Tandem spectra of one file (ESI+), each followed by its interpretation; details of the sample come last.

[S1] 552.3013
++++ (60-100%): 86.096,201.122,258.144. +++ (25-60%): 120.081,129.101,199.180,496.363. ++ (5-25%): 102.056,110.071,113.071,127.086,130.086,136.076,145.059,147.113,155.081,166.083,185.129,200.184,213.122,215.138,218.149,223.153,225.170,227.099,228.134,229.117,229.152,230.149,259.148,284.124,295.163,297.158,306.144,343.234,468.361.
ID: Assigned ions: 258.144 C11H20N3O4+, 201.122 C9H17N2O3+, 86.096 C5H12N+. Best ion formula, uncertain: C26H42N5O8+. Observed at 3.7 min.

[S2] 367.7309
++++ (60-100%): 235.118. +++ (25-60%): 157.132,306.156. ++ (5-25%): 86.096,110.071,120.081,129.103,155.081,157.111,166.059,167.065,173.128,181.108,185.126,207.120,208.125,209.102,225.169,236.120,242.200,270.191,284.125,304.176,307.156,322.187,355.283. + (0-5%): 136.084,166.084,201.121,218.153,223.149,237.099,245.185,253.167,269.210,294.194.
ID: Small ions: 120.081 C8H10N+, 86.096 C5H12N+. Possible markers: 86.096 (leucine or isoleucine immonium). Formula: undetermined. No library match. Observed at 3.7 min.

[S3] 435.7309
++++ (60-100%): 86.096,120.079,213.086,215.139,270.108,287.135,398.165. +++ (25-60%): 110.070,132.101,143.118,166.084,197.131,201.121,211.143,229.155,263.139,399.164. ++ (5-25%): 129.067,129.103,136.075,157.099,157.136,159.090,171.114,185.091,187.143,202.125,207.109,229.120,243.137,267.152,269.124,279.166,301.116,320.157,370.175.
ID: Small ions: 136.075 C8H10NO+, 86.096 C5H12N+. Possible markers: 136.075 (tyrosine immonium), 86.096 (leucine or isoleucine immonium). Formula: undetermined. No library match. Observed at 3.7 min.

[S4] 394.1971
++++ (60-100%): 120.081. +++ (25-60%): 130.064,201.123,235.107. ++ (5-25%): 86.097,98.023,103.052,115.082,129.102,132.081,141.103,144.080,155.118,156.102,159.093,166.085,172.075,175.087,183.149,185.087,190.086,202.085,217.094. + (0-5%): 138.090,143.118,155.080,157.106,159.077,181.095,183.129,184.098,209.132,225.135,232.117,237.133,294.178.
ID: Assigned ions: 235.107 C12H15N2O3+, 201.123 C9H17N2O3+, 120.081 C8H10N+. [M+H]+ of C19H27N3O6; a weak lead is Leu-Phe-Asp, CC(C)CC(N)C(=O)NC(Cc1ccccc1)C(=O)NC(CC(=O)O)C(=O)O or something close to it. Observed at 3.7 min.

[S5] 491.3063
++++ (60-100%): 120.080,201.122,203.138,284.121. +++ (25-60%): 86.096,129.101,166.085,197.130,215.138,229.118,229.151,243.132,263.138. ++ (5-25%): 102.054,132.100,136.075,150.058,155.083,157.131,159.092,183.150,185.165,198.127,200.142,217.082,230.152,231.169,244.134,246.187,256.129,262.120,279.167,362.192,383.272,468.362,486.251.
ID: Small ions: 159.092 C10H11N2+, 136.075 C8H10NO+, 120.080 C8H10N+, 86.096 C5H12N+. Possible markers: 136.075 (tyrosine immonium), 120.080 (phenylalanine immonium), 86.096 (leucine or isoleucine immonium). Formula: undetermined. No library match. Observed at 3.7 min.

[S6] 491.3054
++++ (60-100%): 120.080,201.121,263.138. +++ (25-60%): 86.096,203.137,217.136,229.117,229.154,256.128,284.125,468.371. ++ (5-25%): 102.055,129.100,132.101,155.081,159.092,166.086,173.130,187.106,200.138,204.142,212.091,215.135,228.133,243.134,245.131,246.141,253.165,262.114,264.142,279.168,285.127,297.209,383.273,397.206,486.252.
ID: Small ions: 166.086 C9H12NO2+, 155.081 C7H11N2O2+, 132.101 C6H14NO2+, 120.080 C8H10N+, 102.055 C4H8NO2+, 86.096 C5H12N+. Possible markers: 120.080 (phenylalanine immonium), 86.096 (leucine or isoleucine immonium). Formula: undetermined. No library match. Observed at 3.7 min.

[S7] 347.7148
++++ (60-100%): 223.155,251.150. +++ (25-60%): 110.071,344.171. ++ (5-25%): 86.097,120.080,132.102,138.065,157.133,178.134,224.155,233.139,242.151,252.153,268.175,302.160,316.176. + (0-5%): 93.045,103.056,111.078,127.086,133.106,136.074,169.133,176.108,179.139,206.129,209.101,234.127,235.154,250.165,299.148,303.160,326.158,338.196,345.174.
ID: Small ions: 138.065 C6H8N3O+, 132.102 C6H14NO2+, 120.080 C8H10N+, 110.071 C5H8N3+. Possible markers: 110.071 (histidine immonium). Formula: undetermined. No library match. Observed at 3.8 min.

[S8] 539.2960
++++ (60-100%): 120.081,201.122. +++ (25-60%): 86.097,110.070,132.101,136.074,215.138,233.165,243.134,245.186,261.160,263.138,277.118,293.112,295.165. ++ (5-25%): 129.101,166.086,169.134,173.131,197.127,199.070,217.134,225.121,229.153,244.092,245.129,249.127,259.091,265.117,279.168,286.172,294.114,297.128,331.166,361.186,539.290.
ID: Small ions: 166.086 C9H12NO2+, 120.081 C8H10N+, 86.097 C5H12N+. Possible markers: 120.081 (phenylalanine immonium), 86.097 (leucine or isoleucine immonium). Formula: undetermined. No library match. Observed at 3.8 min.

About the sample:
Source: Homo sapiens
Mass spectrometer: maXis
Preparation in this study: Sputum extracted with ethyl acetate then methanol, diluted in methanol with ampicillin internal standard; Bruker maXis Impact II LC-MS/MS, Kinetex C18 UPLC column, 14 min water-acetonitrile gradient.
This injection: clinical group: cystic fibrosis; material: sputum; extract: ethyl acetate and methanol; method: Bruker maXis Impact II, C18 reversed-phase LC-MS/MS
Dataset: Longitudinal CF Sputum Samples
Keywords: Cystic Fibrosis
